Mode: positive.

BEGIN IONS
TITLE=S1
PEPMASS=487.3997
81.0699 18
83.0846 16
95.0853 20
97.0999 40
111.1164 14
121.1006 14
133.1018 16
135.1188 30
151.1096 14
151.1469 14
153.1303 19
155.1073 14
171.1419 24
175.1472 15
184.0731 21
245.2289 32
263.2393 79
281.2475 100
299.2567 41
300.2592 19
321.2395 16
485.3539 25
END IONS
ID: Best ion formula, uncertain: C28H55O6+. This scan alone may not settle the call. tR 10.3 min.

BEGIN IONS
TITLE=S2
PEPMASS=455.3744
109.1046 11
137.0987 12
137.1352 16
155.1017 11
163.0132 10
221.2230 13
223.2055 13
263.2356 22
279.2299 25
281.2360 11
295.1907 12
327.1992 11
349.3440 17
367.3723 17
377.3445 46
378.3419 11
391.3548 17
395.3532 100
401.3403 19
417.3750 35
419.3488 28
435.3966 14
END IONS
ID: Best ion formula, uncertain: C27H51O5+. This scan alone may not settle the call. tR 10.3 min.

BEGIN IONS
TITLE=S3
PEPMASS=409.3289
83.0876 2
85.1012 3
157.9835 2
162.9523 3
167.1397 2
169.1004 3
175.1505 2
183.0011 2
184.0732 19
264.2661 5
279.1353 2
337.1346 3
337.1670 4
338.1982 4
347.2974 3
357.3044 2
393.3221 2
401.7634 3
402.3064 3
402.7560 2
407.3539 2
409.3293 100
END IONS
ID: Low-mass fragments fit 169.1004 C13H13+, 85.1012 C6H13+. tR 10.4 min.

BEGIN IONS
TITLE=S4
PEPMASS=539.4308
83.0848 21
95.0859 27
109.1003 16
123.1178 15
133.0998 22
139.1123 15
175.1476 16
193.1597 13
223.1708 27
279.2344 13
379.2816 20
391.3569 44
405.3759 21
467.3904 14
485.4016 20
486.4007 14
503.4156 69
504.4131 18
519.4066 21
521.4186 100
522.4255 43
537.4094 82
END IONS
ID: Composition C32H59O6+; not identified further. This scan alone may not settle the call. tR 10.4 min.

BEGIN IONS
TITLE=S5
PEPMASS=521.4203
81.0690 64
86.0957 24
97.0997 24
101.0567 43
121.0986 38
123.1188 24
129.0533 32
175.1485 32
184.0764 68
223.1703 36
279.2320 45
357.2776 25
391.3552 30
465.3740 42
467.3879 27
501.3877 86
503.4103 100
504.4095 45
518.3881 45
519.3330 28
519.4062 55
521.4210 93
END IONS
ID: Precursor loses 3 H2O to 467.3879. Low-mass fragments fit 86.0957 C5H12N+. Often a marker: 86.0957 (leucine or isoleucine immonium); isomers are possible. tR 10.4 min.

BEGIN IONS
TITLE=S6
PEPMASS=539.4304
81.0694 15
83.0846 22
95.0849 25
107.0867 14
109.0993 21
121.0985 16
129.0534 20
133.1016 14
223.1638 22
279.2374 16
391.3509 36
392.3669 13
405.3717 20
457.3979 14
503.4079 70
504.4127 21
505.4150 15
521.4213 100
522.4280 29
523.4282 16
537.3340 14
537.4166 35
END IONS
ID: Composition C32H59O6+; not identified further. This scan alone may not settle the call. tR 10.4 min.

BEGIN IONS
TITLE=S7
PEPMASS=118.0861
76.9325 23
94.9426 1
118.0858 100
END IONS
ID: Composition C5H12NO2+; not identified further. This scan alone may not settle the call. tR 10.4 min.

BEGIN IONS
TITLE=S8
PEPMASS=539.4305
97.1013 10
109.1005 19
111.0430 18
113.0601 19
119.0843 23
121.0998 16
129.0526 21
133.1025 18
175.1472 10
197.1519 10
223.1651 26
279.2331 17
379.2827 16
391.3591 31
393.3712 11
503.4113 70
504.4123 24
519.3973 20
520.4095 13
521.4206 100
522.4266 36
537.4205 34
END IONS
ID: Best ion formula, uncertain: C32H59O6+. tR 10.4 min.

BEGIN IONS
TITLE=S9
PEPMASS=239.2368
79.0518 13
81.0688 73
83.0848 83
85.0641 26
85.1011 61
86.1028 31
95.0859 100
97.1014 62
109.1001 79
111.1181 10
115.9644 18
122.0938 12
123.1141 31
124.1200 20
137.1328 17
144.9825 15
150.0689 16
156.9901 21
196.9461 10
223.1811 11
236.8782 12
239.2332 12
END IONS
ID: Composition C16H31O+; not identified further. This scan alone may not settle the call. tR 10.5 min.
Annotated peaks: 81.0688 = C6H9+; 83.0848 = C6H11+; 85.0641 = C5H9O+; 85.1011 = C6H13+; 95.0859 = C7H11+; 97.1014 = C7H13+; 109.1001 = C8H13+; 137.1328 = C10H17+
Structure candidates for C16H32O2 [M+H-H2O]+, most likely first: Palmitic acid, CCCCCCCCCCCCCCCC(=O)O 32%; 2,3-dimethyltetradecanoic acid, CCCCCCCCCCCC(C)C(C)C(=O)O 6%; not listed 62%

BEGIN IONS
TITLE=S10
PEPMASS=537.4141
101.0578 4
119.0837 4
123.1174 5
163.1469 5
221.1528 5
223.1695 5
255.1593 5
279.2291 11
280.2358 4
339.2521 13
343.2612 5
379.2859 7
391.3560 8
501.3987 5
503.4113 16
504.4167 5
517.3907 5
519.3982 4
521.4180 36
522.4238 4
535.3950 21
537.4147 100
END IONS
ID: Precursor loses C6H10O4 to 391.3560. tR 10.5 min.

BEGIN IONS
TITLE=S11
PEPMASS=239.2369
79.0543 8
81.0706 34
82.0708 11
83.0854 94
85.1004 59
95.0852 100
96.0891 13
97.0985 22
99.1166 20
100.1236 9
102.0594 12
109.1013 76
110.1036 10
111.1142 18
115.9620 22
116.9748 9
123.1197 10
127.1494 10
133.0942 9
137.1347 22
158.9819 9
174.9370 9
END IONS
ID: Composition C16H31O+; not identified further. This scan alone may not settle the call. tR 10.5 min.
Annotated peaks: 79.0543 = C6H7+; 81.0706 = C6H9+; 83.0854 = C6H11+; 85.1004 = C6H13+; 95.0852 = C7H11+; 99.1166 = C7H15+; 109.1013 = C8H13+

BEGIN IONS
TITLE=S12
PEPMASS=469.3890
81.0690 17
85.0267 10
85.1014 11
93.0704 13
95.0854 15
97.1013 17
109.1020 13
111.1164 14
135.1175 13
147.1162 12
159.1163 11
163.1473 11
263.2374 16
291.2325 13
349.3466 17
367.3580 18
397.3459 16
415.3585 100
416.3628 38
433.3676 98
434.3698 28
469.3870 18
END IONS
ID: Best ion formula, uncertain: C28H53O5+. tR 10.5 min.
Annotated peaks: 81.0690 = C6H9+; 85.1014 = C6H13+; 93.0704 = C7H9+; 95.0854 = C7H11+; 97.1013 = C7H13+; 111.1164 = C8H15+; 147.1162 = C11H15+; 159.1163 = C12H15+; 163.1473 = C12H19+; 349.3466 = C24H45O+; 397.3459 = C28H45O+ (H8O4 lost); 433.3676 = C28H49O3+ (2 H2O lost); 469.3870 = C28H53O5+ (precursor)

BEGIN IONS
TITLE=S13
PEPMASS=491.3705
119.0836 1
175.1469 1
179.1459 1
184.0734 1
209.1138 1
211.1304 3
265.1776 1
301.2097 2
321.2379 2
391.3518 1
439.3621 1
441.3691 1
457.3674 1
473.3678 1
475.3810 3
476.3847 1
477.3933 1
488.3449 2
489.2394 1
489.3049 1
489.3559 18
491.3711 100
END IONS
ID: Best ion formula, uncertain: C28H52NaO5+. tR 10.5 min.

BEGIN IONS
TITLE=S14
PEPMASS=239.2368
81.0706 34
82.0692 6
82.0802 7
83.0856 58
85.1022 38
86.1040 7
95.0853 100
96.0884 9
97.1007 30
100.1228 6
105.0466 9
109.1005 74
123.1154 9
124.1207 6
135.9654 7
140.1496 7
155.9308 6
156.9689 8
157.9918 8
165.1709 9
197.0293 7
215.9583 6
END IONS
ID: [M+H-H2O]+ of C16H32O2; a weak lead is Palmitic acid, CCCCCCCCCCCCCCCC(=O)O or something close to it. tR 10.5 min.
Annotated peaks: 81.0706 = C6H9+; 83.0856 = C6H11+; 95.0853 = C7H11+; 97.1007 = C7H13+; 109.1005 = C8H13+
Structure candidates for C16H32O2 [M+H-H2O]+, most likely first: Palmitic acid, CCCCCCCCCCCCCCCC(=O)O 57%; not listed 43%

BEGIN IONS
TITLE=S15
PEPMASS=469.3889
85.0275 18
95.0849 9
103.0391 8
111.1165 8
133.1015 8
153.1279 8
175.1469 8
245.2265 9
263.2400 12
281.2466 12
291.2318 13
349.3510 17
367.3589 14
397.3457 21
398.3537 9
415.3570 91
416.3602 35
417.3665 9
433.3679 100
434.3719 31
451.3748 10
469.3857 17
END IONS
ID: Best ion formula, uncertain: C28H53O5+. tR 10.5 min.
Annotated peaks: 85.0275 = C4H5O2+; 95.0849 = C7H11+; 103.0391 = C4H7O3+; 111.1165 = C8H15+; 133.1015 = C10H13+; 153.1279 = C10H17O+; 175.1469 = C13H19+; 245.2265 = C18H29+; 281.2466 = C18H33O2+; 397.3457 = C28H45O+ (H8O4 lost); 415.3570 = C28H47O2+ (3 H2O lost); 433.3679 = C28H49O3+ (2 H2O lost); 469.3857 = C28H53O5+ (precursor)

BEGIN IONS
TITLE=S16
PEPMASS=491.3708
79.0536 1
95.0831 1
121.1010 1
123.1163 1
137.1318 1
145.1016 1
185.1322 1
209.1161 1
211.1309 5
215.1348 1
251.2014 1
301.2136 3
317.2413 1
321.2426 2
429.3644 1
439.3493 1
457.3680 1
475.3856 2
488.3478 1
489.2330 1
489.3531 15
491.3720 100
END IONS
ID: Best ion formula, uncertain: C28H52NaO5+. tR 10.5 min.

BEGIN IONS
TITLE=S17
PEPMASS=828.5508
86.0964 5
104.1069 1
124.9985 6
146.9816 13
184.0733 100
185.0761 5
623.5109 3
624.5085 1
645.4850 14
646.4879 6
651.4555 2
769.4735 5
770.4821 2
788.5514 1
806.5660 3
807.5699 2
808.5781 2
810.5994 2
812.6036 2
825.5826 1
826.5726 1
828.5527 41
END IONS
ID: Best ion formula, uncertain: C46H80NNaO8P+. Likely class: Glycerophospholipids. tR 10.5 min.
Annotated peaks: 86.0964 = C5H12N+; 146.9816 = C2H5NaO4P+; 769.4735 = C43H71NaO8P+ (C3H9N lost); 828.5527 = C46H80NNaO8P+ (precursor)

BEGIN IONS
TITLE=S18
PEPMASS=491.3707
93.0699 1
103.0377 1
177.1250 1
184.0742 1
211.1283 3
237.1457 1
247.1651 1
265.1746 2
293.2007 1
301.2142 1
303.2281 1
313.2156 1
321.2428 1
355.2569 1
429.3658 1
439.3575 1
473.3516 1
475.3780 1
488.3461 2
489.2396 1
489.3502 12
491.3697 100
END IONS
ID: Best ion formula, uncertain: C28H52NaO5+. This scan alone may not settle the call. tR 10.6 min.

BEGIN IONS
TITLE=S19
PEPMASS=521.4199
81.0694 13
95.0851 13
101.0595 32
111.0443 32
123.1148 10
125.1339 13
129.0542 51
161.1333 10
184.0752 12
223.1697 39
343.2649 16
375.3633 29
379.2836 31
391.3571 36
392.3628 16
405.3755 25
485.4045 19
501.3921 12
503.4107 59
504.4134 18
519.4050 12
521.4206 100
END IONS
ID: Best ion formula, uncertain: C32H57O5+. This scan alone may not settle the call. tR 10.6 min.

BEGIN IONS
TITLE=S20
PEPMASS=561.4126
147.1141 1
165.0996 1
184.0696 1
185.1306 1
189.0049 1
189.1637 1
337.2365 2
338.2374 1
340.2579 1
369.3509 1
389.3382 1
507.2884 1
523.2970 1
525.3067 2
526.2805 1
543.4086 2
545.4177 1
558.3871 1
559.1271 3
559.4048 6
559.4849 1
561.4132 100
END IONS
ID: Best ion formula, uncertain: C32H58NaO6+. Another ion of the same compound would help confirm this. tR 10.6 min.

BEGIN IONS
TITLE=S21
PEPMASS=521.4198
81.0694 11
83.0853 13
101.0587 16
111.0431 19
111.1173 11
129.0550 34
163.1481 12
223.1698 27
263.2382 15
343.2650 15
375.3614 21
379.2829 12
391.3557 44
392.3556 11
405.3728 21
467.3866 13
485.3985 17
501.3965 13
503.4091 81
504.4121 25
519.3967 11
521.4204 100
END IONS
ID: Best ion formula, uncertain: C32H57O5+. This scan alone may not settle the call. tR 10.6 min.
Annotated peaks: 81.0694 = C6H9+; 83.0853 = C6H11+; 101.0587 = C5H9O2+; 111.0431 = C6H7O2+; 111.1173 = C8H15+; 129.0550 = C6H9O3+; 163.1481 = C12H19+; 375.3614 = C26H47O+; 379.2829 = C23H39O4+; 391.3557 = C26H47O2+; 405.3728 = C27H49O2+; 467.3866 = C32H51O2+ (3 H2O lost); 485.3985 = C32H53O3+ (2 H2O lost); 503.4091 = C32H55O4+ (H2O lost); 521.4204 = C32H57O5+ (precursor)

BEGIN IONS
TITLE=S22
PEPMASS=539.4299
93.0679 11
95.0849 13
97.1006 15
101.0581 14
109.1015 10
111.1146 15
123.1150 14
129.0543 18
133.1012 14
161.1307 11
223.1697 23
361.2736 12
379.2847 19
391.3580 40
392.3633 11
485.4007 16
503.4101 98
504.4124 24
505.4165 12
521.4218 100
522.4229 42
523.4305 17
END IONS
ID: Best ion formula, uncertain: C32H59O6+. tR 10.6 min.

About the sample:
Organism or sample type: Homo sapiens
Mass spectrometer: maXis 4G
Preparation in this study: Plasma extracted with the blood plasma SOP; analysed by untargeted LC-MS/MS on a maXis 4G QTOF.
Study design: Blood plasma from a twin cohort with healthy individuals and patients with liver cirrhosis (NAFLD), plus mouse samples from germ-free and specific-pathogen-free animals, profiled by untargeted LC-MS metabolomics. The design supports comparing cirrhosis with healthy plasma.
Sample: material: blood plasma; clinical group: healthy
Project: Nobel twin study blood plasma
Keywords: blood, serum, twins, NAFLD, Cirrhosis
